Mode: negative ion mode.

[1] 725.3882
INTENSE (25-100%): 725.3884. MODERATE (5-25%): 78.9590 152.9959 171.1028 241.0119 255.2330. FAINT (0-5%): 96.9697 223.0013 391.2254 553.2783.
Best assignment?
A weak lead: PI 25:1;O, C34H63O14P, [M-H]-. Estimated probability 0.55.
Annotated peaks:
78.9590 O3P-
96.9697 H2O4P-
152.9959 C3H6O5P-
171.1028 C9H15O3-
223.0013 C6H8O7P-
241.0119 C6H10O8P-
255.2330 C16H31O2-
391.2254 C19H36O6P-
553.2783 C25H46O11P- loss of C9H16O3
725.3884 precursor

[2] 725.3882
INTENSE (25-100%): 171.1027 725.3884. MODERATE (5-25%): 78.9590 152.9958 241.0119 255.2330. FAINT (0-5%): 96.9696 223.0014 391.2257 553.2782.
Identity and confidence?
A weak lead: PI 25:1;O, C34H63O14P, [M-H]-. Estimated probability 0.55.
Annotated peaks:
78.9590 O3P-
96.9696 H2O4P-
152.9958 C3H6O5P-
171.1027 C9H15O3-
223.0014 C6H8O7P-
241.0119 C6H10O8P-
255.2330 C16H31O2-
391.2257 C19H36O6P-
553.2782 C25H46O11P- loss of C9H16O3
725.3884 precursor

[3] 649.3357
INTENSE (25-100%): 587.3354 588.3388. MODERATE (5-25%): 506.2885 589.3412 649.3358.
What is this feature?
A weak lead: PA 28:3;O4, C31H55O12P, [M-H]-. This scan alone may not settle the call. Estimated probability 0.61.
Annotated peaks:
587.3354 C30H52O9P- loss of CH2O3
649.3358 precursor
